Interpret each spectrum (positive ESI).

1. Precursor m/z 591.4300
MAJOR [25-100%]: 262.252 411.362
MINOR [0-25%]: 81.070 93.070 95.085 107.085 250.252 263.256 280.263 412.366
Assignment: Ion formula probably C35H59O7+. A better scan would help confirm this. Some main peaks are unassigned, so the spectrum may be mixed. It comes off at 5.6 min.

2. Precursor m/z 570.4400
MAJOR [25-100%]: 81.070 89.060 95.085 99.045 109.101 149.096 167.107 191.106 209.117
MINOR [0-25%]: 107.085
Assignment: Low-mass fragments fit 109.101 C8H13+, 107.085 C8H11+, 99.045 C5H7O2+, 95.085 C7H11+, 89.060 C4H9O2+, 81.070 C6H9+. Candidate ion formulas, none certain: C32H60NO7+, score 0.12. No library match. It comes off at 5.6 min.

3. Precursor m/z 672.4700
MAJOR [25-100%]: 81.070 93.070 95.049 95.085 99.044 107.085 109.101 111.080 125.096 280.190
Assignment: Ion formula probably C36H66NO10+. A better scan would help confirm this. It comes off at 5.7 min.
Peak formulas, by exact mass: 280.190: C16H26NO3+; 111.080: C7H11O+; 109.101: C8H13+; 107.085: C8H11+; 99.044: C5H7O2+; 95.085: C7H11+; 95.049: C6H7O+; 93.070: C7H9+; 81.070: C6H9+

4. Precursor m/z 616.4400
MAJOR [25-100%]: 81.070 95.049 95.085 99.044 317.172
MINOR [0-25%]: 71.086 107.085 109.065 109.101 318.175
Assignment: Low-mass fragments fit 109.101 C8H13+, 107.085 C8H11+, 95.085 C7H11+, 81.070 C6H9+, 71.086 C5H11+. No formula scored well. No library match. It comes off at 5.7 min.

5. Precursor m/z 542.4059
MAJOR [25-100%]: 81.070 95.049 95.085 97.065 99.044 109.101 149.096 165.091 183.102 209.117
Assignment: Candidate ion formulas, none certain: C30H56NO7+, score 0.55. Under C30H56NO7+: fragments: 209.117 C12H17O3+, 183.102 C10H15O3+, 165.091 C10H13O2+, 109.101 C8H13+, 99.044 C5H7O2+, 97.065 C6H9O+, 95.085 C7H11+, 95.049 C6H7O+, 81.070 C6H9+. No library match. It comes off at 5.7 min.

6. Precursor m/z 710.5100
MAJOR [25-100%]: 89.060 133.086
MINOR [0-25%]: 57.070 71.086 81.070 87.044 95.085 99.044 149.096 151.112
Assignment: Probably PC O-30:2, C38H74NO7P, as [M+Na]+. This ion alone may not settle the call. It comes off at 5.7 min.
Peak formulas, by exact mass: 151.112: C10H15O+; 99.044: C5H7O2+; 95.085: C7H11+; 87.044: C4H7O2+; 81.070: C6H9+; 71.086: C5H11+; 57.070: C4H9+

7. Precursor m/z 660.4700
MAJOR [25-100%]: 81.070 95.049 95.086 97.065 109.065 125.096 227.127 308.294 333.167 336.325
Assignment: Ion formula probably C35H66NO10+. A better scan would help confirm this. It comes off at 5.7 min.
Peak formulas, by exact mass: 336.325: C22H42NO+; 333.167: C19H25O5+; 308.294: C20H38NO+; 227.127: C12H19O4+; 109.065: C7H9O+; 97.065: C6H9O+; 95.086: C7H11+; 95.049: C6H7O+; 81.070: C6H9+

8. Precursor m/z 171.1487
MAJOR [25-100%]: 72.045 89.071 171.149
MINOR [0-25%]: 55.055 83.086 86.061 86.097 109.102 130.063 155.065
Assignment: Ion C9H19N2O+, likely [M+H]+ of C9H18N2O; structure open. It comes off at 5.7 min.
Peak formulas, by exact mass: 171.149: precursor; 89.071: C3H9N2O+ (loss of C6H10); 83.086: C6H11+ (loss of C3H8N2O); 72.045: C3H6NO+ (loss of C6H13N); 55.055: C4H7+ (loss of C5H12N2O)
Candidates for C9H18N2O [M+H]+, with the chance of each: 3-Cyclohexyl-1,1-dimethylurea, CN(C)C(=O)NC1CCCCC1, p=0.28; not listed, p=0.72

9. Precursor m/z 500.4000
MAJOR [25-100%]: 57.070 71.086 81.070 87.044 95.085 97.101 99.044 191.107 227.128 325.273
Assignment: Low-mass fragments fit 97.101 C7H13+, 95.085 C7H11+, 87.044 C4H7O2+, 81.070 C6H9+, 71.086 C5H11+, 57.070 C4H9+. No formula scored well. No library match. It comes off at 5.7 min.

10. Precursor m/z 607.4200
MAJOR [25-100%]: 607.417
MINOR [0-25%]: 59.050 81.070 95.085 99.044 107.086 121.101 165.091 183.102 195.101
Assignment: Low-mass fragments fit 107.086 C8H11+, 95.085 C7H11+, 81.070 C6H9+, 59.050 C3H7O+. No formula scored well. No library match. It comes off at 5.7 min.

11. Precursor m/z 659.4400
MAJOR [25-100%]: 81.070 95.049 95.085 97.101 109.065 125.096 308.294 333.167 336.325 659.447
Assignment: Low-mass fragments fit 97.101 C7H13+, 95.085 C7H11+, 81.070 C6H9+. No formula scored well. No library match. It comes off at 5.7 min.

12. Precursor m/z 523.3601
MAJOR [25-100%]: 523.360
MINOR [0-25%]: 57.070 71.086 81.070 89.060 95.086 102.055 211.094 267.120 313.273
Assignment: Ion formula probably C28H52NaO7+. It comes off at 5.7 min.
Peak formulas, by exact mass: 523.360: precursor; 313.273: C19H37O3+; 267.120: C12H20NaO5+; 211.094: C9H16NaO4+; 95.086: C7H11+; 81.070: C6H9+; 71.086: C5H11+; 57.070: C4H9+

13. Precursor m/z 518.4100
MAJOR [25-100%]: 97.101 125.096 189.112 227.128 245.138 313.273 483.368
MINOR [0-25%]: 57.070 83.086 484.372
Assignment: Ion formula probably C28H56NO7+. It comes off at 5.7 min.
Peak formulas, by exact mass: 483.368: C28H51O6+ (loss of H2O + NH3); 313.273: C19H37O3+; 245.138: C12H21O5+; 227.128: C12H19O4+; 189.112: C9H17O4+; 97.101: C7H13+; 83.086: C6H11+; 57.070: C4H9+

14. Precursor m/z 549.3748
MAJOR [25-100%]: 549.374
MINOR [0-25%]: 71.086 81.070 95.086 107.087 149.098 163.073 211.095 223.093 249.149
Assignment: Ion C30H54NaO7+, likely [M+Na]+ of C30H54O7; structure open. This ion alone may not settle the call. It comes off at 5.7 min.
Peak formulas, by exact mass: 549.374: precursor; 249.149: C15H21O3+; 223.093: C10H16NaO4+; 211.095: C9H16NaO4+; 163.073: C8H12NaO2+; 107.087: C8H11+; 95.086: C7H11+; 81.070: C6H9+; 71.086: C5H11+

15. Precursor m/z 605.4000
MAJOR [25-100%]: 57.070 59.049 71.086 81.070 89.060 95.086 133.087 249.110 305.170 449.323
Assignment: Low-mass fragments fit 95.086 C7H11+, 89.060 C4H9O2+, 81.070 C6H9+, 71.086 C5H11+, 59.049 C3H7O+, 57.070 C4H9+. Candidate ion formulas, none certain: C30H57N2O10+, score 0.09. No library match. It comes off at 5.7 min.

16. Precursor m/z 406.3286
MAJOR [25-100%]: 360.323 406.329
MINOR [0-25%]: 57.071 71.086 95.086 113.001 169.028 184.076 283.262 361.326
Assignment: Ion C23H45NNaO3+, likely [M+Na]+ of C23H45NO3; structure open. This ion alone may not settle the call. It comes off at 5.7 min.
Peak formulas, by exact mass: 406.329: precursor; 360.323: C22H43NNaO+ (loss of CH2O2); 283.262: C18H35O2+ (loss of C5H10NNaO); 95.086: C7H11+; 71.086: C5H11+; 57.071: C4H9+

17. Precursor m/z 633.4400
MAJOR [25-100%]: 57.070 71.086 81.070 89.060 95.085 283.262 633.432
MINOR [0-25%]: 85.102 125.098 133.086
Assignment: Low-mass fragments fit 95.085 C7H11+, 89.060 C4H9O2+, 85.102 C6H13+, 81.070 C6H9+, 71.086 C5H11+, 57.070 C4H9+. Candidate ion formulas, none certain: C37H61O8+, score 0.13. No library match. It comes off at 5.7 min.

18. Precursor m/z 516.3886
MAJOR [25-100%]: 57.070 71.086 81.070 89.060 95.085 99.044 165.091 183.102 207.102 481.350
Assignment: Ion C28H54NO7+, likely [M+NH4]+ of C28H50O7; structure open. It comes off at 5.7 min.
Peak formulas, by exact mass: 481.350: C28H49O6+ (loss of H2O + NH3); 207.102: C12H15O3+; 183.102: C10H15O3+; 165.091: C10H13O2+; 99.044: C5H7O2+; 95.085: C7H11+; 81.070: C6H9+; 71.086: C5H11+; 57.070: C4H9+

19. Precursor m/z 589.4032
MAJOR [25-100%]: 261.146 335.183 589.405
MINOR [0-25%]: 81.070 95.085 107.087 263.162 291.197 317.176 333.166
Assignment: Ion formula probably C33H58NaO7+. This ion alone may not settle the call. It comes off at 5.7 min.
Peak formulas, by exact mass: 589.405: precursor; 333.166: C17H26NaO5+; 317.176: C19H25O4+; 291.197: C18H27O3+; 263.162: C14H24NaO3+; 107.087: C8H11+; 95.085: C7H11+; 81.070: C6H9+

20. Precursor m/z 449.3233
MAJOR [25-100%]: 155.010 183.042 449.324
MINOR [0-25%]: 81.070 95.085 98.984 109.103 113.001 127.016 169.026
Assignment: Low-mass fragments fit 95.085 C7H11+, 81.070 C6H9+. Candidate ion formulas, none certain: C25H46NaO5+, score 0.10. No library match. It comes off at 5.8 min.

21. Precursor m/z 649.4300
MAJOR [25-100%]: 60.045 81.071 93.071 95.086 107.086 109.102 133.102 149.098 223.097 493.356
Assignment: Low-mass fragments fit 109.102 C8H13+, 107.086 C8H11+, 95.086 C7H11+, 93.071 C7H9+, 81.071 C6H9+, 60.045 C2H6NO+. No formula scored well. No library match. It comes off at 5.8 min.

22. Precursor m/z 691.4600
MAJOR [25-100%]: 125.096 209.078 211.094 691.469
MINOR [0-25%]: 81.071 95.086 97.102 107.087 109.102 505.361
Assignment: Low-mass fragments fit 109.102 C8H13+, 107.087 C8H11+, 97.102 C7H13+, 95.086 C7H11+, 81.071 C6H9+. No formula scored well. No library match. It comes off at 5.8 min.

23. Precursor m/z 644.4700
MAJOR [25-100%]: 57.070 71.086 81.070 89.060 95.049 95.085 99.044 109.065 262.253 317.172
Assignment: Low-mass fragments fit 95.085 C7H11+, 89.060 C4H9O2+, 81.070 C6H9+, 71.086 C5H11+, 57.070 C4H9+. Candidate ion formulas, none certain: C35H66NO9+, score 0.23. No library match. It comes off at 5.8 min.

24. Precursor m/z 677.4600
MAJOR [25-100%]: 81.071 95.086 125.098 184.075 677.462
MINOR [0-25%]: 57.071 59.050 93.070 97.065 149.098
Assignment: Low-mass fragments fit 97.065 C6H9O+, 95.086 C7H11+, 93.070 C7H9+, 81.071 C6H9+, 59.050 C3H7O+, 57.071 C4H9+. No formula scored well. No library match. It comes off at 5.8 min.

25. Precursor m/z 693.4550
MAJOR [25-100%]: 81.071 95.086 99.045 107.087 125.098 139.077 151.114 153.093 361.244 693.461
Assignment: Low-mass fragments fit 99.045 C5H7O2+, 95.086 C7H11+, 81.071 C6H9+. No formula scored well. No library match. It comes off at 5.8 min.

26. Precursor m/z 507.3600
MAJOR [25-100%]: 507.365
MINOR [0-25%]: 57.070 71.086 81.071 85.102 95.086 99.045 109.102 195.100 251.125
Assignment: Low-mass fragments fit 109.102 C8H13+, 99.045 C5H7O2+, 95.086 C7H11+, 85.102 C6H13+, 81.071 C6H9+, 71.086 C5H11+, 57.070 C4H9+. No formula scored well. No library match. It comes off at 5.8 min.

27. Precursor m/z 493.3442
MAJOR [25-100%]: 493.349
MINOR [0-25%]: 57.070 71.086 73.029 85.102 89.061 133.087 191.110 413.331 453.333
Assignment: Low-mass fragments fit 89.061 C4H9O2+, 85.102 C6H13+, 73.029 C3H5O2+, 71.086 C5H11+, 57.070 C4H9+. No formula scored well. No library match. It comes off at 5.8 min.

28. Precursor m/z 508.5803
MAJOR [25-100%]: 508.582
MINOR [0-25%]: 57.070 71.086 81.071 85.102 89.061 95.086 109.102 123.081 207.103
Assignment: Ion formula probably C35H74N+. It comes off at 5.8 min.

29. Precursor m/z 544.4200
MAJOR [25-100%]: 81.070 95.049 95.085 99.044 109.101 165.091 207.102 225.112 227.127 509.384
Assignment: Ion C30H58NO7+, likely [M+NH4]+ of C30H54O7; structure open. It comes off at 5.8 min.
Peak formulas, by exact mass: 509.384: C30H53O6+ (loss of H2O + NH3); 227.127: C12H19O4+; 225.112: C12H17O4+; 207.102: C12H15O3+; 165.091: C10H13O2+; 109.101: C8H13+; 99.044: C5H7O2+; 95.085: C7H11+; 95.049: C6H7O+; 81.070: C6H9+

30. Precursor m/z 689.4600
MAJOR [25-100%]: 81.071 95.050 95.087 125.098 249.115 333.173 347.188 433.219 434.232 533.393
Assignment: Low-mass fragments fit 95.087 C7H11+, 95.050 C6H7O+, 81.071 C6H9+. No formula scored well. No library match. It comes off at 5.8 min.

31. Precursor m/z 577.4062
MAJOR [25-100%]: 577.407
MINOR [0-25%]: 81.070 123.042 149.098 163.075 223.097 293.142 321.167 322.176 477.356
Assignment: Ion C32H58NaO7+, likely [M+Na]+ of C32H58O7; structure open. It comes off at 5.8 min.
Peak formulas, by exact mass: 577.407: precursor; 321.167: C16H26NaO5+; 223.097: C12H15O4+; 163.075: C10H11O2+; 123.042: C5H8NaO2+; 81.070: C6H9+

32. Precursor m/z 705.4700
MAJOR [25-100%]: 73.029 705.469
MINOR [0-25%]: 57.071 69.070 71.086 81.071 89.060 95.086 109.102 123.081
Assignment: Low-mass fragments fit 109.102 C8H13+, 95.086 C7H11+, 89.060 C4H9O2+, 81.071 C6H9+, 73.029 C3H5O2+, 71.086 C5H11+, 69.070 C5H9+, 57.071 C4H9+. No formula scored well. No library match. It comes off at 5.8 min.

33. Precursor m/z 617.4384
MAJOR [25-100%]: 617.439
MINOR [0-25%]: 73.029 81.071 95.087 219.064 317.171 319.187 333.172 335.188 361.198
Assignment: Low-mass fragments fit 95.087 C7H11+, 81.071 C6H9+, 73.029 C3H5O2+. No formula scored well. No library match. It comes off at 5.8 min.

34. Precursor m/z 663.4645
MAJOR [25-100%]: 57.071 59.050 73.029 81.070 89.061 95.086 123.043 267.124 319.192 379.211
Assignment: Low-mass fragments fit 95.086 C7H11+, 89.061 C4H9O2+, 81.070 C6H9+, 73.029 C3H5O2+, 59.050 C3H7O+, 57.071 C4H9+. No formula scored well. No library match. It comes off at 5.9 min.

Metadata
Sample origin: Homo sapiens
Acquired on: Q Exactive
Preparation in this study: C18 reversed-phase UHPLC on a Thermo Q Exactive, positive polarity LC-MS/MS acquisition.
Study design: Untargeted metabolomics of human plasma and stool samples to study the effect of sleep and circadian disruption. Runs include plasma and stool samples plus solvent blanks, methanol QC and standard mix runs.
Method: C18 RP-UHPLC, positive mode, Q Exactive
Material: feces
Dataset: ONR HumanStudy
